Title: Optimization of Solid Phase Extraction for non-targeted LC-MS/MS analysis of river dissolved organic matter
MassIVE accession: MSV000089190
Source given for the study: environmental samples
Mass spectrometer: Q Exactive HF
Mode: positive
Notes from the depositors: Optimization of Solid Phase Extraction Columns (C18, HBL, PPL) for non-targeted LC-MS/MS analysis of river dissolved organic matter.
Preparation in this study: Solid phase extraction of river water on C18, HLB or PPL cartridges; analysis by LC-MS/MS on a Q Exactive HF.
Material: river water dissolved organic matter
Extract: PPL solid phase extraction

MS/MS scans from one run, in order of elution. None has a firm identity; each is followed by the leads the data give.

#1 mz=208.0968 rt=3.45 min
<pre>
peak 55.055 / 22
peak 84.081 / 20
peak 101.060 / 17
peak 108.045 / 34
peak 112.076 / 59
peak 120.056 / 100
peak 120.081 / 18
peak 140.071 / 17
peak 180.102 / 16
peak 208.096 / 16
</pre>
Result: Ion formula C11H14NO3+; adduct and structure open.

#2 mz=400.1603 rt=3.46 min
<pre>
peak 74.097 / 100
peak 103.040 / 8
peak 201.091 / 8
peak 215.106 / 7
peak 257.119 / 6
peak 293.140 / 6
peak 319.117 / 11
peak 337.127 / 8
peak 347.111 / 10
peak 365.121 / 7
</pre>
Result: Ion formula probably C18H26NO9+.

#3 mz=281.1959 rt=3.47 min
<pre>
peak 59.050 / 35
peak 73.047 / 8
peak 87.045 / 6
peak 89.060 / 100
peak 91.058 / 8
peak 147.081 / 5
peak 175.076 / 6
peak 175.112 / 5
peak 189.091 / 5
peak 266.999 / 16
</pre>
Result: Peaks explained: 89.060 C4H9O2+, 87.045 C4H7O2+, 59.050 C3H7O+. Ion C13H29O6+, likely [M+H]+ of C13H28O6; structure open.

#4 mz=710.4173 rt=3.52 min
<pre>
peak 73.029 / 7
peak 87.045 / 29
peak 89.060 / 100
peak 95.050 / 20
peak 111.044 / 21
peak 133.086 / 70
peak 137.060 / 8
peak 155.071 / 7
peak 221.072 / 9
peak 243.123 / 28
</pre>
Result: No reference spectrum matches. No confident formula. Fragments with one fitting formula: 133.086 C6H13O3+, 111.044 C6H7O2+, 95.050 C6H7O+, 89.060 C4H9O2+, 87.045 C4H7O2+. Possible markers: 133.086 (polyethylene glycol unit), 89.060 (polyethylene glycol unit).

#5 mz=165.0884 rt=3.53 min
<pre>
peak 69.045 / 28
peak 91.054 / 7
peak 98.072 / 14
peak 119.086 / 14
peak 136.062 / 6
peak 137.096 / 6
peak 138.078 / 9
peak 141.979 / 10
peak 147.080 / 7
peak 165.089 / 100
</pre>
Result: Ion formula probably C6H9N6+. This spectrum alone may not be enough to confirm it.

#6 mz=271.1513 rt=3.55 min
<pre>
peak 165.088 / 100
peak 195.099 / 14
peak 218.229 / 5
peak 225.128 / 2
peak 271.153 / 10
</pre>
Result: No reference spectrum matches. No confident formula.

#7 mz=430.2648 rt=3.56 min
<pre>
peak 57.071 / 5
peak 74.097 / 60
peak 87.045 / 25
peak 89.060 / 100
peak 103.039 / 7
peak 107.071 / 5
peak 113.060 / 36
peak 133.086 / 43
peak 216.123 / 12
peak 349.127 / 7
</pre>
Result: Main product ions: 216.123 C10H18NO4+, 133.086 C6H13O3+, 113.060 C6H9O2+, 103.039 C4H7O3+, 89.060 C4H9O2+, 87.045 C4H7O2+. Ion formula probably C18H40NO10+.

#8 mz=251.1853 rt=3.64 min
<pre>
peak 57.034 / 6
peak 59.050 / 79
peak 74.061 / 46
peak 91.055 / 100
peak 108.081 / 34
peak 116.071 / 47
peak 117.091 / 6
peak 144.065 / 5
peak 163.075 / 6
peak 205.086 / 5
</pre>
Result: Tentatively Tetrapropylene glycol, CC(O)COC(C)COC(C)COC(C)CO or a related isomer (C12H26O5, [M+H]+).
Chance of each structure for C12H26O5 [M+H]+: 0.39 Tetrapropylene glycol, CC(O)COC(C)COC(C)COC(C)CO | 0.61 something else

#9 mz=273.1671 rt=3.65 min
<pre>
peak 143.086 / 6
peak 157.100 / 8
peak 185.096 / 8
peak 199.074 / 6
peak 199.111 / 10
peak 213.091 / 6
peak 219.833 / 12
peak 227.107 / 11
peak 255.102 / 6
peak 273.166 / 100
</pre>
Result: Ion formula C12H26NaO5+; adduct and structure open. Another ion of the same compound would help confirm this.

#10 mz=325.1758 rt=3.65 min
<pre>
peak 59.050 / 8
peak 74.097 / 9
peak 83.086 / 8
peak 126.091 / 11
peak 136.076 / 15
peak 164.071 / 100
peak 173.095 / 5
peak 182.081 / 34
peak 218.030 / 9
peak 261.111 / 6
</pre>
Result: Ion formula probably C16H25N2O5+. This spectrum alone may not be enough to confirm it.

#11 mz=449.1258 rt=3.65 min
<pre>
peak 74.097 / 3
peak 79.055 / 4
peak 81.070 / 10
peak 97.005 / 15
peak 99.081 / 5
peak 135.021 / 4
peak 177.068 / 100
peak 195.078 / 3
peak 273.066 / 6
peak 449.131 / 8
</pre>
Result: Tentatively CCC1(COP(C)(=O)OCC2(CC)COP(C)(=O)OC2)COP(C)(=O)OC1 (C15H31O9P3, [M+H]+). Class: Organic phosphonic acids and derivatives.
Chance of each structure for C15H31O9P3 [M+H]+: 0.67 CCC1(COP(C)(=O)OCC2(CC)COP(C)(=O)OC2)COP(C)(=O)OC1 | 0.33 something else

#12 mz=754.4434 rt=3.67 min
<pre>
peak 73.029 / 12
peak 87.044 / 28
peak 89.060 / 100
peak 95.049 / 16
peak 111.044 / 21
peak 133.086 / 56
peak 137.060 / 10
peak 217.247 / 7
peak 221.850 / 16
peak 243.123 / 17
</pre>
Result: Ion formula probably C32H68NO18+. Another ion of the same compound would help confirm this.

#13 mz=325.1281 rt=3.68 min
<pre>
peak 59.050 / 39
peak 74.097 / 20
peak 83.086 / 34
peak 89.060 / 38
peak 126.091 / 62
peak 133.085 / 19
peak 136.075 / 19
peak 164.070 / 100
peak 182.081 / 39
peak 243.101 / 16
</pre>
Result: Ion formula probably C16H21O7+.

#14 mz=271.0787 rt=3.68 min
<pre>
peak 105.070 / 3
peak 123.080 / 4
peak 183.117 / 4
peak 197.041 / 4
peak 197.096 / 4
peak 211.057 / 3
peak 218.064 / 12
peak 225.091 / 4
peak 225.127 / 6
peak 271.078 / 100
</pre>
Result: Ion formula C10H16NaO7+; adduct and structure open. Another ion of the same compound would help confirm this.

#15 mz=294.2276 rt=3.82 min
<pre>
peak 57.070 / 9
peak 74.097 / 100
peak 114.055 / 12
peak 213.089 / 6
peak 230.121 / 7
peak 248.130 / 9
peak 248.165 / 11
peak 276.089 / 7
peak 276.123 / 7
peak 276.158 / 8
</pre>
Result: Assigned ions: 114.055 C5H8NO2+, 74.097 C4H12N+, 57.070 C4H9+. Ion formula probably C14H32NO5+.

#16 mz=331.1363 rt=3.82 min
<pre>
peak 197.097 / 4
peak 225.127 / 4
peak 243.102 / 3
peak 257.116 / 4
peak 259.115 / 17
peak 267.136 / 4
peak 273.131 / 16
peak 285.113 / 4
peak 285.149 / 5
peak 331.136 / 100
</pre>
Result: Probably not a sample metabolite as such: calcium adduct ion, CaC13H27N2O3S+.

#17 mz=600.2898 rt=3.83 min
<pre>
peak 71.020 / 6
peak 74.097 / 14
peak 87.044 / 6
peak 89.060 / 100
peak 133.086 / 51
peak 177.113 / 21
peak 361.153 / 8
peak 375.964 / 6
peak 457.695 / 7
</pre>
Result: Tentatively O=S(=O)(O)OCCOCCOCCOCCOCCOCCOCCOCCOCCOCCOCCO (C22H46O15S, [M+NH4]+). This scan alone may not settle the call.
Chance of each structure for C22H46O15S [M+NH4]+: 0.61 O=S(=O)(O)OCCOCCOCCOCCOCCOCCOCCOCCOCCOCCOCCO | 0.39 something else

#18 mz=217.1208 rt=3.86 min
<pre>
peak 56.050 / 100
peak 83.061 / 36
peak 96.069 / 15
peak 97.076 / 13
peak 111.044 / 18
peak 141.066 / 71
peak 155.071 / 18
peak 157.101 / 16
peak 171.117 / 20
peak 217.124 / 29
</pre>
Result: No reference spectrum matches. No confident formula. Fragments with one fitting formula: 171.117 C13H15+, 157.101 C12H13+, 155.071 C8H11O3+, 111.044 C6H7O2+, 97.076 C5H9N2+.

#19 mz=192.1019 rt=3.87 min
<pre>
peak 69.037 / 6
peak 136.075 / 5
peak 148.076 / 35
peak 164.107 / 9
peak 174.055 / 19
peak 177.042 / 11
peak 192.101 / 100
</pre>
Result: Ion formula C11H14NO2+; adduct and structure open. This scan alone may not settle the call.

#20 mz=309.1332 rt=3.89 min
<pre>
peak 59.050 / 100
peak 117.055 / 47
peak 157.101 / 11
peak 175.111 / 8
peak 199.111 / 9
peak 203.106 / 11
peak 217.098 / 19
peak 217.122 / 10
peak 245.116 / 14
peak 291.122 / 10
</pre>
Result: Ion C16H21O6+, likely [M+H]+ of C16H20O6; structure open.

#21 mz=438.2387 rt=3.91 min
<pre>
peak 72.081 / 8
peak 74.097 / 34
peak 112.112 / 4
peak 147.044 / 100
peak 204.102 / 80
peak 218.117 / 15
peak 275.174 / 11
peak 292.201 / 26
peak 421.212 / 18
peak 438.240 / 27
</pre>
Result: Tentatively Dicoumaroyl Spermidine, O=C(C=Cc1ccc(O)cc1)NCCCCNCCCNC(=O)C=Cc1ccc(O)cc1 (C25H31N3O4, [M+H]+).
Chance of each structure for C25H31N3O4 [M+H]+: 0.51 Dicoumaroyl Spermidine, O=C(C=Cc1ccc(O)cc1)NCCCCNCCCNC(=O)C=Cc1ccc(O)cc1 | 0.09 O=C1CC(c2ccc(O)cc2)NCCCN(C(=O)C=Cc2ccc(O)cc2)CCCCN1 | 0.03 O=C1CC(c2ccc(O)cc2)NCCCCN(C(=O)C=Cc2ccc(O)cc2)CCCN1 (in silico) | 0.37 something else

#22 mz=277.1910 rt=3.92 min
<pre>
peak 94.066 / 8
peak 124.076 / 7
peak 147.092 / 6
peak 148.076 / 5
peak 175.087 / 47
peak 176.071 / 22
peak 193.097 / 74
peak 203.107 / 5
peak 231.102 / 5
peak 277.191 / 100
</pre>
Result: Ion C16H25N2O2+, likely [M+H]+ of C16H24N2O2; structure open.

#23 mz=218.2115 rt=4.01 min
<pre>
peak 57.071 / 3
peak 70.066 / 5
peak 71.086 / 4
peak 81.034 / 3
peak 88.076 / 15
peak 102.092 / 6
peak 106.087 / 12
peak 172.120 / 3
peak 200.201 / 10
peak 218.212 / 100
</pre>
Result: Peaks explained: 106.087 C4H12NO2+, 88.076 C4H10NO+. Ion C12H28NO2+, likely [M+H]+ of C12H27NO2; structure open. Class: Organonitrogen compounds.
Chance of each structure: 0.30 2-[2-hydroxyethyl(octyl)amino]ethanol, CCCCCCCCN(CCO)CCO as [M+H]+ | 0.07 Dodecanoic acid, CCCCCCCCCCCC(=O)O as [M+NH4]+ | 0.63 something else

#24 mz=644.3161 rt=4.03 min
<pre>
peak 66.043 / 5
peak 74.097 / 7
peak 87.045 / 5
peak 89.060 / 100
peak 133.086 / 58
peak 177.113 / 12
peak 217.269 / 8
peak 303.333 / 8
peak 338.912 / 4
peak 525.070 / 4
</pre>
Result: Tentatively O=S(=O)(O)OCCOCCOCCOCCOCCOCCOCCOCCOCCOCCOCCOCCO (C24H50O16S, [M+NH4]+). This scan alone may not settle the call.
Chance of each structure for C24H50O16S [M+NH4]+: 0.58 O=S(=O)(O)OCCOCCOCCOCCOCCOCCOCCOCCOCCOCCOCCOCCO | 0.42 something else

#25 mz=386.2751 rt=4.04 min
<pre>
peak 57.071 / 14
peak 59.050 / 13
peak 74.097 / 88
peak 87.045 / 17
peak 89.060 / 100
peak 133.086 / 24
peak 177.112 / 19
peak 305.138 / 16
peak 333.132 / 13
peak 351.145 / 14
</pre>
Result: Fragments: 177.112 C8H17O4+, 133.086 C6H13O3+, 89.060 C4H9O2+. Ion formula probably C17H40NO8+.

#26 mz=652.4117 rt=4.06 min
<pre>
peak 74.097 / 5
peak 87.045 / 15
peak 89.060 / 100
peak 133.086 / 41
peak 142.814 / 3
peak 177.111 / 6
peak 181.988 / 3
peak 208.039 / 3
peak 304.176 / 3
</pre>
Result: Likely HO-PEG14-OH, OCCOCCOCCOCCOCCOCCOCCOCCOCCOCCOCCOCCOCCOCCO (C28H58O15, [M+NH4]+). Class: Organooxygen compounds.
Chance of each structure for C28H58O15 [M+NH4]+: 0.85 HO-PEG14-OH, OCCOCCOCCOCCOCCOCCOCCOCCOCCOCCOCCOCCOCCOCCO | 0.15 something else

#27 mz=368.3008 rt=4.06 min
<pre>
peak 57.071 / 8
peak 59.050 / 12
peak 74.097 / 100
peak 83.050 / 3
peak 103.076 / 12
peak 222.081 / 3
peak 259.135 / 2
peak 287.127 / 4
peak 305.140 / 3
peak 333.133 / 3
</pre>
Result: Ion formula probably C18H42NO6+. This spectrum alone may not be enough to confirm it.

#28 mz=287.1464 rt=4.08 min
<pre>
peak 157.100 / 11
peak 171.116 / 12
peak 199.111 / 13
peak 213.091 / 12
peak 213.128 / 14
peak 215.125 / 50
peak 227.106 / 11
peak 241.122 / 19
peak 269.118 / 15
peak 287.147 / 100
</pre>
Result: Ion formula C12H24NaO6+; adduct and structure open. This scan alone may not settle the call.

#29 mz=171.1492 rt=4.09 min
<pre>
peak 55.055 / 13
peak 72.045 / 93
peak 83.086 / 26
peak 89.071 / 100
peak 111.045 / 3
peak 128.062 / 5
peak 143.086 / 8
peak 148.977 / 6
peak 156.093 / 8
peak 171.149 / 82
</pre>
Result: Ion C9H19N2O+, likely [M+H]+ of C9H18N2O; structure open.
Chance of each structure for C9H18N2O [M+H]+: 0.23 3-Cyclohexyl-1,1-dimethylurea, CN(C)C(=O)NC1CCCCC1 | 0.77 something else

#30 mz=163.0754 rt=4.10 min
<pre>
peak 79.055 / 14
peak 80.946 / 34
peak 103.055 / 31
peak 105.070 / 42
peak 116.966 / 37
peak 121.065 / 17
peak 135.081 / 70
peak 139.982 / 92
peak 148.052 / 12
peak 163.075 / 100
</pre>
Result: Assigned ions: 135.081 C9H11O+, 105.070 C8H9+. Ion formula C10H11O2+; adduct and structure open. May be an in-source fragment.
